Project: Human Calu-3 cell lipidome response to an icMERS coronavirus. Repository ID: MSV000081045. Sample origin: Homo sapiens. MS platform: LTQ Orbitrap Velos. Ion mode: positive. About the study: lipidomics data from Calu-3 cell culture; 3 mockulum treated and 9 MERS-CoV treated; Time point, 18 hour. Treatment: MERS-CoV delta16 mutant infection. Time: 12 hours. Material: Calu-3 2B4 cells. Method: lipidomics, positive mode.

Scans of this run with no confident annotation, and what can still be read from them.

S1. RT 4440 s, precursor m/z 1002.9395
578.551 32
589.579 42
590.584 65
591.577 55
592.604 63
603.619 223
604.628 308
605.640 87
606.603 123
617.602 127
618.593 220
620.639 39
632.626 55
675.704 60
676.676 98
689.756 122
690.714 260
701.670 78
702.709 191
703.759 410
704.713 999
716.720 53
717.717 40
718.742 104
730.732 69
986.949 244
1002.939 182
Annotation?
Best ion formula, uncertain: C64H124NO6+.

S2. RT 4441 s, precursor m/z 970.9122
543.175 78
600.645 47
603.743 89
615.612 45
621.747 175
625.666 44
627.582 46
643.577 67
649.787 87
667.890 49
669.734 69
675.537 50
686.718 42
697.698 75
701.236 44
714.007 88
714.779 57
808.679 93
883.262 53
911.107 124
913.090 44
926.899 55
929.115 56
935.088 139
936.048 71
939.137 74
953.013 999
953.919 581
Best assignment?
Best ion formula, uncertain: C63H120NO5+.

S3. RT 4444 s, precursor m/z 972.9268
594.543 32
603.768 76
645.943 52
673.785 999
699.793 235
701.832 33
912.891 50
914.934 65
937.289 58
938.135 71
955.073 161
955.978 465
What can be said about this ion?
Best ion formula, uncertain: C63H122NO5+. This scan alone may not settle the call.

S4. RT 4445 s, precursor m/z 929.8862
95.085 405 C7H11+
97.101 933 C7H13+
107.085 78 C8H11+
109.101 311 C8H13+
111.117 519 C8H15+
121.101 212 C9H13+
123.117 200 C9H15+
125.096 101 C8H13O+
125.132 184 C9H17+
135.117 236 C10H15+
137.132 103 C10H17+
139.112 158 C9H15O+
149.132 217 C11H17+
153.127 163 C10H17O+
163.148 172 C12H19+
167.143 110 C11H19O+
177.164 133 C13H21+
181.159 97 C12H21O+
191.179 97 C14H23+
239.237 89 C16H31O+
247.242 240 C18H31+
257.247 999 C16H33O2+
265.253 263 C18H33O+
285.279 86 C18H37O2+
577.519 204 C37H69O4+
647.632 135 C43H83O3+
673.648 124 C45H85O3+
929.886 123 C61H117O5+ precursor
Annotation?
Ion C61H117O5+, likely [M+H]+ of C61H116O5; structure open. (p = 0.81)

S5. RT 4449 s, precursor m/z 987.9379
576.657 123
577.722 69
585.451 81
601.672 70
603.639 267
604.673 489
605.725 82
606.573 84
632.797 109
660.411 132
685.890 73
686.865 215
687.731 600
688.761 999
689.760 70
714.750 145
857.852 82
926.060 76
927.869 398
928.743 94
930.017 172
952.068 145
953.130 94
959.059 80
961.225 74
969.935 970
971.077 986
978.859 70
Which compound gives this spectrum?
Best ion formula, uncertain: C63H123N2O5+. This ion alone may not settle the call.

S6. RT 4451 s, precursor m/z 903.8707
95.085 208 C7H11+
97.101 481 C7H13+
103.075 104 C5H11O2+
107.085 44 C8H11+
109.101 152 C8H13+
111.117 202 C8H15+
117.091 50 C6H13O2+
121.101 84 C9H13+
123.116 69 C9H15+
125.096 30
125.132 42 C9H17+
135.117 64 C10H15+
137.132 47 C10H17+
149.133 60 C11H17+
165.163 31
173.154 46 C10H21O2+
184.073 95
187.169 47 C11H23O2+
229.215 34
239.235 30
257.247 999 C16H33O2+
265.253 54 C18H33O+
285.279 144 C18H37O2+
604.537 83
What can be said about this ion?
Best ion formula, uncertain: C59H115O5+.

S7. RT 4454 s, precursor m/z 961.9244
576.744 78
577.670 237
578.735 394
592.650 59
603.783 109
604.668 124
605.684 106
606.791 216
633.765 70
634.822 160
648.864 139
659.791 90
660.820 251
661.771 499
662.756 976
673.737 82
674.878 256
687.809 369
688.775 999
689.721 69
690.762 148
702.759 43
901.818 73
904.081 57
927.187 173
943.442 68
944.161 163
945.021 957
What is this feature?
Best ion formula, uncertain: C61H121N2O5+. This ion alone may not settle the call.

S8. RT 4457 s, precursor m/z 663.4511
95.085 189 C7H11+
97.101 206 C7H13+
98.104 34
109.101 117 C8H13+
111.117 134 C8H15+
123.117 107 C9H15+
125.132 49 C9H17+
137.133 55 C10H17+
239.236 53 C16H31O+
338.378 83
356.388 271
357.392 56
439.204 38
495.265 673 C30H40O4P+
551.327 999 C34H48O4P+
607.390 603 C38H56O4P+
663.460 115 C42H64O4P+ precursor
Annotation?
[M+H]+ of C42H63O4P; best candidate, uncertain: Tris(2,4-di-tert-butylphenyl)phosphate, CC(C)(C)c1ccc(OP(=O)(Oc2ccc(C(C)(C)C)cc2C(C)(C)C)Oc2ccc(C(C)(C)C)cc2C(C)(C)C)c(C(C)(C)C)c1. (p = 0.64).
Candidates for C42H63O4P [M+H]+, with the chance of each: Tris(2,4-di-tert-butylphenyl)phosphate, CC(C)(C)c1ccc(OP(=O)(Oc2ccc(C(C)(C)C)cc2C(C)(C)C)Oc2ccc(C(C)(C)C)cc2C(C)(C)C)c(C(C)(C)C)c1: 64%; something else: 36%

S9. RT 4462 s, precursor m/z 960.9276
563.578 31
577.572 216
591.580 77
603.659 55
605.608 117
633.661 87
647.676 177
659.663 135
661.683 861 C45H89O2+
673.820 134
675.700 106 C46H91O2+
687.708 999
689.718 46 C47H93O2+
926.051 74
942.715 53
943.928 645
What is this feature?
Best ion formula, uncertain: C62H122NO5+. (p = 0.58).
Candidates for C62H121NO5 [M+H]+, with the chance of each: CCCCCCCCCCCCCCCCCCCCC=CC(O)C(CO)NC(=O)CCCCCCCCCCCCCCCCCCOC(=O)CCCCCCCCCCCCCCCCC: 5%; CCCCCCCCCCCCCCCCCCCCCCCCC=CC(O)C(CO)NC(=O)CCCCCCCCCCCCCCOC(=O)CCCCCCCCCCCCCCCCC: 5%; CCCCCCCCCCCCCCCCCCCCCCCCCC=CC(O)C(CO)NC(=O)CCCCCCCCCCCCCOC(=O)CCCCCCCCCCCCCCCCC: 4%; CCCCCCCCCCCCCCCCCCCCCCC=CC(O)C(CO)NC(=O)CCCCCCCCCCCCCCCCOC(=O)CCCCCCCCCCCCCCCCC: 4%; CCCCCCCCCCCCCCCCCCCCCCCC=CC(O)C(CO)NC(=O)CCCCCCCCCCCCCCCOC(=O)CCCCCCCCCCCCCCCCC: 4%; something else: 78%

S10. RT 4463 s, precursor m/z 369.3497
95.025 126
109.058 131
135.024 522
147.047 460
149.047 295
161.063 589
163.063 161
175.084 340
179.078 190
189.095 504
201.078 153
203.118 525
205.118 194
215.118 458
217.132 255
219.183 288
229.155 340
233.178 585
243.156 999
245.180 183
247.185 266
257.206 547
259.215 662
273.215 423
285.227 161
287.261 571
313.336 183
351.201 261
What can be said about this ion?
Composition C27H45+; not identified further. This scan alone may not settle the call. Much of the strong signal is not assigned to this ion.

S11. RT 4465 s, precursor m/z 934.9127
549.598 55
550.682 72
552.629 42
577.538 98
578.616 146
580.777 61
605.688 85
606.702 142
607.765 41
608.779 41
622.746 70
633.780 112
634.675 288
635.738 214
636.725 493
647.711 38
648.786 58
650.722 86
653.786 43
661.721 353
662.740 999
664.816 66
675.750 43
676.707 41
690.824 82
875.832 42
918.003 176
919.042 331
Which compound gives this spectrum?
Best ion formula, uncertain: C60H120NO5+. This scan alone may not settle the call.

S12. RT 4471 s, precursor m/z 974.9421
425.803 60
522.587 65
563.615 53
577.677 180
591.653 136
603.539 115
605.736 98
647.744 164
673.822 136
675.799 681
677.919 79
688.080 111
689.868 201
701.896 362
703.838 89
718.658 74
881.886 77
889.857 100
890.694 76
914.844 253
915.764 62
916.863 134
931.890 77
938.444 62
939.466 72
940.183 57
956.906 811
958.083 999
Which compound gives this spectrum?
Best ion formula, uncertain: C63H124NO5+. This scan alone may not settle the call.

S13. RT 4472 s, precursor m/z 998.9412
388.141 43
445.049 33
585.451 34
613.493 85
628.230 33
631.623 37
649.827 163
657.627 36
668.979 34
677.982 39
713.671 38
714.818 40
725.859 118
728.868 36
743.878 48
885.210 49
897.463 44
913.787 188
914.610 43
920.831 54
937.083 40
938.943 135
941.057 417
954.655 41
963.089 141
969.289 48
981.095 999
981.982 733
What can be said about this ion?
Best ion formula, uncertain: C65H124NO5+. This scan alone may not settle the call.

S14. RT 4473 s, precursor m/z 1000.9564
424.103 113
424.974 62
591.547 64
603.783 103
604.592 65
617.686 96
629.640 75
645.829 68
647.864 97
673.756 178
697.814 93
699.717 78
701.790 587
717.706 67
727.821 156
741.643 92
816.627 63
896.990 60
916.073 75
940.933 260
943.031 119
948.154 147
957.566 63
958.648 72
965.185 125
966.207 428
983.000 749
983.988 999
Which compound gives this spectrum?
Best ion formula, uncertain: C65H126NO5+. This scan alone may not settle the call.

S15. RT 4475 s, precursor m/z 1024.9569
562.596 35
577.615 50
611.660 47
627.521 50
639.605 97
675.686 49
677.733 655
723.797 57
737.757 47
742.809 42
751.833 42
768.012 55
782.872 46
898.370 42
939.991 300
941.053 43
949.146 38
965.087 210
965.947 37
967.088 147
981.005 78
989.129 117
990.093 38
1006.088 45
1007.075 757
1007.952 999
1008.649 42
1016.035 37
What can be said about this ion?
Best ion formula, uncertain: C67H126NO5+. This scan alone may not settle the call.

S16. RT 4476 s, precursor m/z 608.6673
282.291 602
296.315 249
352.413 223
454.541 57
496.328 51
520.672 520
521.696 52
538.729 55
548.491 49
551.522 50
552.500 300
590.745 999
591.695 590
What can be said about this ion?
Likely inorganic or metal-containing ion. (p = 0.65)

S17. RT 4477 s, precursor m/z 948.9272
563.656 42
565.661 41
577.604 40
579.631 49
593.685 46
619.734 40
621.734 51
647.718 255
649.741 313
675.740 999 C47H95O+
931.203 37
931.992 290
What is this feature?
Best ion formula, uncertain: C61H122NO5+.

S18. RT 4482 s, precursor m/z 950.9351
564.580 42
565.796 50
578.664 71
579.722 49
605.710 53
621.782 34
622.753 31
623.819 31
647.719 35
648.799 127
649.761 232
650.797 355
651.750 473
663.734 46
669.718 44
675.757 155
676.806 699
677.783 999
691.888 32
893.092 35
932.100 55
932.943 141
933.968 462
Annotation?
Best ion formula, uncertain: C61H122NO5+. What was isolated is the M+2 isotope of that ion.

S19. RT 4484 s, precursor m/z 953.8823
649.649 18 C43H85O3+
650.654 8
671.632 12
675.664 11
697.648 9 C45H86NaO3+
953.885 999 C61H118NaO5+ precursor
What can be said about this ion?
Best ion formula, uncertain: C61H118NaO5+. (p = 0.50)
